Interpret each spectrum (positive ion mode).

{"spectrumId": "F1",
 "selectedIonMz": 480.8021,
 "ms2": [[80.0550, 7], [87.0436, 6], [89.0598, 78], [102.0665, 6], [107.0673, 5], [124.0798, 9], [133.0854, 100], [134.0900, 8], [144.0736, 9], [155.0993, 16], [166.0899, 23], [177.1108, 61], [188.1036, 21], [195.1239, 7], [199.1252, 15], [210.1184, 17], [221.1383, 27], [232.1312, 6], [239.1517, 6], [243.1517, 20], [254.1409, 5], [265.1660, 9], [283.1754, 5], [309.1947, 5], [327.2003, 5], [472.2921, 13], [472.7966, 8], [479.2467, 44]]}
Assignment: Small ions: 89.0598 C4H9O2+, 87.0436 C4H7O2+. Often a marker: 89.0598 (polyethylene glycol unit); isomers are possible. RT = 203 s

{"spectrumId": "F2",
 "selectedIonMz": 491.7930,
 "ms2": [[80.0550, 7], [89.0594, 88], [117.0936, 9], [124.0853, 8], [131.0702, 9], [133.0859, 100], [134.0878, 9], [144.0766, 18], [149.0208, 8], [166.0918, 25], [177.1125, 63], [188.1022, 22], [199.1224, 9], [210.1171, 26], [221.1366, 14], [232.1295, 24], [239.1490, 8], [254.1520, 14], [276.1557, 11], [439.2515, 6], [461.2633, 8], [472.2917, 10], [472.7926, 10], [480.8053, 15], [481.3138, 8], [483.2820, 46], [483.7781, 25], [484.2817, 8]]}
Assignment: Small ions: 133.0859 C6H13O3+, 89.0594 C4H9O2+. Often a marker: 133.0859 (polyethylene glycol unit), 89.0594 (polyethylene glycol unit); isomers are possible. RT = 203 s

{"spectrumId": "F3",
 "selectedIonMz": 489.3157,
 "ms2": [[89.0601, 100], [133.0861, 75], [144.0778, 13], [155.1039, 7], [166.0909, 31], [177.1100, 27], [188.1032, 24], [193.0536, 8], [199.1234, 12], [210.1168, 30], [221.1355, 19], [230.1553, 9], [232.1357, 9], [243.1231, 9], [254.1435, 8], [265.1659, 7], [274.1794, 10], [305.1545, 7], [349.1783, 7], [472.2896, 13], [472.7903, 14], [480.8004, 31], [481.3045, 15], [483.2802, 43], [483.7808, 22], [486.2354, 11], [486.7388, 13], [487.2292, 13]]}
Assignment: Precursor loses NH3 to 472.2896. Small ions: 133.0861 C6H13O3+, 89.0601 C4H9O2+. Often a marker: 133.0861 (polyethylene glycol unit), 89.0601 (polyethylene glycol unit); isomers are possible. RT = 203 s

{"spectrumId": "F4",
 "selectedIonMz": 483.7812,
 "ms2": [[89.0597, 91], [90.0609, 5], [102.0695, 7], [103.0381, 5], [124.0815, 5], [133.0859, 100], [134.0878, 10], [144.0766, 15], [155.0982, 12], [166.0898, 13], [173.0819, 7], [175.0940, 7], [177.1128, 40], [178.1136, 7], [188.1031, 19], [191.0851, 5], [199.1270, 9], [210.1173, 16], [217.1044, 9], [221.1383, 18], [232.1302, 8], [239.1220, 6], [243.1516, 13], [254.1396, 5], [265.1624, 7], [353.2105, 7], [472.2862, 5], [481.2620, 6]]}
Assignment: Small ions: 103.0381 C4H7O3+, 89.0597 C4H9O2+. Often a marker: 89.0597 (polyethylene glycol unit); isomers are possible. RT = 203 s

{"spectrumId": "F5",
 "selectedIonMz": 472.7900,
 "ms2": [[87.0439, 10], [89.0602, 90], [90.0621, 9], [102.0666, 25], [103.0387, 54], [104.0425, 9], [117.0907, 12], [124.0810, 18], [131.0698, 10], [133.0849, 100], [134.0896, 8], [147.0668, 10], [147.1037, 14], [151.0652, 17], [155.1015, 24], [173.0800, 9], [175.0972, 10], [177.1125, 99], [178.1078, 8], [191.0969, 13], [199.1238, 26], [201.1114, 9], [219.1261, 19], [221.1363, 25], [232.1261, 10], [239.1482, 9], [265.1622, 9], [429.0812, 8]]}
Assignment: Small ions: 103.0387 C4H7O3+, 89.0602 C4H9O2+, 87.0439 C4H7O2+. Often a marker: 89.0602 (polyethylene glycol unit); isomers are possible. RT = 204 s

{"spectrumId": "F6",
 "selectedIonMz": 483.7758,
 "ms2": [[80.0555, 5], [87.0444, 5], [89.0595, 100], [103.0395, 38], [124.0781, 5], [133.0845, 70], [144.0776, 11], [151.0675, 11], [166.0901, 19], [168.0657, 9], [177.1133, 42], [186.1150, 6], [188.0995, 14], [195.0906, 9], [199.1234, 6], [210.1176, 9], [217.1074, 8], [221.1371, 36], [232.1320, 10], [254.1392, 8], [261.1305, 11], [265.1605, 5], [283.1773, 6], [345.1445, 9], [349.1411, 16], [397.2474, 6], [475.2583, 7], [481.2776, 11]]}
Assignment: Small ions: 168.0657 C8H10NO3+, 103.0395 C4H7O3+, 89.0595 C4H9O2+, 87.0444 C4H7O2+. Often a marker: 89.0595 (polyethylene glycol unit); isomers are possible. RT = 204 s

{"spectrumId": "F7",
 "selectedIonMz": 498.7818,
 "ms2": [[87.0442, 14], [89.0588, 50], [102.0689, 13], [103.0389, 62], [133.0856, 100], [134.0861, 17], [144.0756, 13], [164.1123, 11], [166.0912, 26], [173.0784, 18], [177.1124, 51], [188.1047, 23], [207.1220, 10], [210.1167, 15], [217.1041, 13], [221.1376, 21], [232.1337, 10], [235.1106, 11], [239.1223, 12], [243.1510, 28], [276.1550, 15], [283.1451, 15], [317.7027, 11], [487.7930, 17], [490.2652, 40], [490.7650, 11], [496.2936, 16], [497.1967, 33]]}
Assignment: Small ions: 144.0756 C5H10N3O2+, 103.0389 C4H7O3+, 89.0588 C4H9O2+, 87.0442 C4H7O2+. Often a marker: 89.0588 (polyethylene glycol unit); isomers are possible. RT = 205 s

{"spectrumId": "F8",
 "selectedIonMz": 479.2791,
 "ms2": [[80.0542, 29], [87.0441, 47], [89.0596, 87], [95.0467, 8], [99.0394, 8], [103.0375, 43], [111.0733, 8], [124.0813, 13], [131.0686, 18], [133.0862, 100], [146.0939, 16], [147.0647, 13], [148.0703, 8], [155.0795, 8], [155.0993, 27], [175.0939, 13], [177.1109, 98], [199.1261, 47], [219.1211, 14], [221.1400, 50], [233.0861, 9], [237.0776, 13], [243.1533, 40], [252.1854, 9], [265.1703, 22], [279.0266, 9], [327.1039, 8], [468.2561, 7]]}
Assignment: Small ions: 133.0862 C6H13O3+, 89.0596 C4H9O2+, 87.0441 C4H7O2+. Often a marker: 133.0862 (polyethylene glycol unit), 89.0596 (polyethylene glycol unit); isomers are possible. RT = 205 s

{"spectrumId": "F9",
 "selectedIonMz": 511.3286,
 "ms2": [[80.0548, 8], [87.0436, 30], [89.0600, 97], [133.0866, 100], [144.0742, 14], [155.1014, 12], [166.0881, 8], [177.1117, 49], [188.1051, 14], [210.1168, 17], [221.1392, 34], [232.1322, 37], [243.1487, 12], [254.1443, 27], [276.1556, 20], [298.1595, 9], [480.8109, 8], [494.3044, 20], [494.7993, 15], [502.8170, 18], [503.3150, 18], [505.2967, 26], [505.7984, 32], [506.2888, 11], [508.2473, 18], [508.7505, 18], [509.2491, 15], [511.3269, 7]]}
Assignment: Tentative composition C28H47O8+. This scan alone may not settle the call. RT = 206 s.
Annotated peaks: 87.0436 C4H7O2+; 511.3269 precursor

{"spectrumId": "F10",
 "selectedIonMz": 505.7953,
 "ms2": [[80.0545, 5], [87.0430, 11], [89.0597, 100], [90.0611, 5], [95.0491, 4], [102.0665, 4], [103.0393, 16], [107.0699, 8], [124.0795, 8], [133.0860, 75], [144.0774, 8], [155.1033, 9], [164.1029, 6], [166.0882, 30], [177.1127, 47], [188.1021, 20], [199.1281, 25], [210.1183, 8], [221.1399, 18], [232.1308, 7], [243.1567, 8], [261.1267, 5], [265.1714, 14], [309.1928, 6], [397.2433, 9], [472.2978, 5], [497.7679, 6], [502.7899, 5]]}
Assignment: Small ions: 133.0860 C6H13O3+, 107.0699 C4H11O3+, 103.0393 C4H7O3+, 89.0597 C4H9O2+, 87.0430 C4H7O2+. Often a marker: 133.0860 (polyethylene glycol unit), 89.0597 (polyethylene glycol unit); isomers are possible. RT = 206 s

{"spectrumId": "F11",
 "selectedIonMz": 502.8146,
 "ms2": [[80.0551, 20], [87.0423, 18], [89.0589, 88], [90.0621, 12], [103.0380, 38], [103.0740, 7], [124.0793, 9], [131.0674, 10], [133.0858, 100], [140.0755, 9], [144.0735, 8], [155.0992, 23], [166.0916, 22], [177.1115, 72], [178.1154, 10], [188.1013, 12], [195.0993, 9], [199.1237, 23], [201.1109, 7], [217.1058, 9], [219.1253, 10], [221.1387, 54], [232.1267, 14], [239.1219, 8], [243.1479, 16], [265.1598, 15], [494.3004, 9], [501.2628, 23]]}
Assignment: Small ions: 103.0380 C4H7O3+, 89.0589 C4H9O2+. Often a marker: 89.0589 (polyethylene glycol unit); isomers are possible. RT = 207 s

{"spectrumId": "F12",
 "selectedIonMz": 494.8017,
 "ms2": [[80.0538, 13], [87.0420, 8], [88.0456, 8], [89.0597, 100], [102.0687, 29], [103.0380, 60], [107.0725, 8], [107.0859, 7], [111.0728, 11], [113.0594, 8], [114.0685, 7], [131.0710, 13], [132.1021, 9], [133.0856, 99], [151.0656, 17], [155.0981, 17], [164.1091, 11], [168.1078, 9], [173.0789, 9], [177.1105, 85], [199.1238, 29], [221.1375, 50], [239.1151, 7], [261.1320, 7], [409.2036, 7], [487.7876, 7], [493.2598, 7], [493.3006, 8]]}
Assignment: Small ions: 132.1021 C6H14NO2+, 131.0710 C6H11O3+, 107.0859 C8H11+, 103.0380 C4H7O3+, 89.0597 C4H9O2+. Often a marker: 89.0597 (polyethylene glycol unit); isomers are possible. RT = 207 s

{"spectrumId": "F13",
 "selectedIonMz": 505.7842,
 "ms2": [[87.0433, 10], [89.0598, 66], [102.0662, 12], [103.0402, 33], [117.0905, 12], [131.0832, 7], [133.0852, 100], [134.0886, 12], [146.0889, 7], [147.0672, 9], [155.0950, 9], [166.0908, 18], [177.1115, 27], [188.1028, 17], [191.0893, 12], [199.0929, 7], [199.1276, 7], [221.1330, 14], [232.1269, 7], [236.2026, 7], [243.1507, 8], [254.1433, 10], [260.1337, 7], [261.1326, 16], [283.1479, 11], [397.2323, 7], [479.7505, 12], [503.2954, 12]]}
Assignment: Small ions: 89.0598 C4H9O2+, 87.0433 C4H7O2+. Often a marker: 89.0598 (polyethylene glycol unit); isomers are possible. RT = 207 s

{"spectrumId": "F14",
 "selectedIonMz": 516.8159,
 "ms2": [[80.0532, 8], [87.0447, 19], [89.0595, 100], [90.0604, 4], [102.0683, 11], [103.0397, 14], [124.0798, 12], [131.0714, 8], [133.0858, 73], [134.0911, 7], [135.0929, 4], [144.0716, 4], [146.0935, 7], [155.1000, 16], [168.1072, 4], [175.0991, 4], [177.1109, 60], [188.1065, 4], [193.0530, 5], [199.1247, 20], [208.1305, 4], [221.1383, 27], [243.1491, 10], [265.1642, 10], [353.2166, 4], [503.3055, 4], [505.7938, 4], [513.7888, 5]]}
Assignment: Small ions: 103.0397 C4H7O3+, 89.0595 C4H9O2+, 87.0447 C4H7O2+. Often a marker: 89.0595 (polyethylene glycol unit); isomers are possible. RT = 208 s

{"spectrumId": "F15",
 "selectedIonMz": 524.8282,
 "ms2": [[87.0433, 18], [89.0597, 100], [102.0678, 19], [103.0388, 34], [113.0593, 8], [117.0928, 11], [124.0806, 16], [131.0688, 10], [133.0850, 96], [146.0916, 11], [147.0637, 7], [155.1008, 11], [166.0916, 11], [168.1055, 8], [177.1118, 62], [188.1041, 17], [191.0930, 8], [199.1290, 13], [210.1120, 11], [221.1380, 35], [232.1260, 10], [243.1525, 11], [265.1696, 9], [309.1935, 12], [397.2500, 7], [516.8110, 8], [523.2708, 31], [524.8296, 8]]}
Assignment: Small ions: 146.0916 C5H12N3O2+, 103.0388 C4H7O3+, 89.0597 C4H9O2+, 87.0433 C4H7O2+. Often a marker: 89.0597 (polyethylene glycol unit); isomers are possible. RT = 209 s

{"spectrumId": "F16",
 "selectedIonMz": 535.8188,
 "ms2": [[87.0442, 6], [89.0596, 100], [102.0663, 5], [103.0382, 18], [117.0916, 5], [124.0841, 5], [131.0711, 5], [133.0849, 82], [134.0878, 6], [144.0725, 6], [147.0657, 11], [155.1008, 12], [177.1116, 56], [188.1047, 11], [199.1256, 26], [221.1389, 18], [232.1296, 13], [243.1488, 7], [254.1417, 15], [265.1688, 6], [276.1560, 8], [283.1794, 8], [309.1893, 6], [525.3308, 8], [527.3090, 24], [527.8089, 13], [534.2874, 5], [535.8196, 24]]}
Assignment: Small ions: 117.0916 C6H13O2+, 103.0382 C4H7O3+, 89.0596 C4H9O2+, 87.0442 C4H7O2+. Often a marker: 89.0596 (polyethylene glycol unit); isomers are possible. RT = 209 s

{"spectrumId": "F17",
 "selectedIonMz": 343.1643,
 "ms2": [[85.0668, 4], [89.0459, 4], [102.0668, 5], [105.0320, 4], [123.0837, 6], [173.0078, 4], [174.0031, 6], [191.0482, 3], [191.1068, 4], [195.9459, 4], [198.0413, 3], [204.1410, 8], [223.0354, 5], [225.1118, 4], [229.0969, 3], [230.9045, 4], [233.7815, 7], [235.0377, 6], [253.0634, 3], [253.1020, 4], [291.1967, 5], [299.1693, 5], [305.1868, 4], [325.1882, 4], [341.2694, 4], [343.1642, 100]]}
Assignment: Tentative composition C17H24N2NaO4+. This ion alone may not settle the call. RT = 209 s

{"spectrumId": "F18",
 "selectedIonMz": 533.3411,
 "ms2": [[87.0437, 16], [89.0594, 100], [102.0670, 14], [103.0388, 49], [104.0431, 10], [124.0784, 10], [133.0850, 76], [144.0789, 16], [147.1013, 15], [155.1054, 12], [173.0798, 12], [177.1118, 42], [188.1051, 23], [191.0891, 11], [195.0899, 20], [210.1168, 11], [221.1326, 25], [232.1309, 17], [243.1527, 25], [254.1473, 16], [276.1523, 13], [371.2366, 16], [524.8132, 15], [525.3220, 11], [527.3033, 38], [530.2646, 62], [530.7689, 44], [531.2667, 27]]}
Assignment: Small ions: 103.0388 C4H7O3+, 89.0594 C4H9O2+, 87.0437 C4H7O2+. Often a marker: 89.0594 (polyethylene glycol unit); isomers are possible. RT = 209 s

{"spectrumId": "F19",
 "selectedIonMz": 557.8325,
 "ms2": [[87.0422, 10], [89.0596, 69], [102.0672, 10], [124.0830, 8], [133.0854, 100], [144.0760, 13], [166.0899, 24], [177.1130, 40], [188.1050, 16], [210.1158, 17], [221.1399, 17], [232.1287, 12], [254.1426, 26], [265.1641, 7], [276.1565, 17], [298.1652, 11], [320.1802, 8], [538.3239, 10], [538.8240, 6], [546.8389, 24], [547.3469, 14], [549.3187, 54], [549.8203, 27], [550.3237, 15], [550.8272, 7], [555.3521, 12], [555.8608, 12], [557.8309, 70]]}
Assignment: Small ions: 144.0760 C5H10N3O2+, 89.0596 C4H9O2+. Often a marker: 89.0596 (polyethylene glycol unit); isomers are possible. RT = 210 s

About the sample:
Sample origin: Homo sapiens
Mass spectrometer: maXis
Study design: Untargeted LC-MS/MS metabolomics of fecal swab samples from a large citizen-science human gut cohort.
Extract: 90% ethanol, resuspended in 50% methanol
Material: feces
Clinical group: unhealthy (not otherwise specified)
Dataset: AmericanGut3K dataset
Tags: Fecal
MassIVE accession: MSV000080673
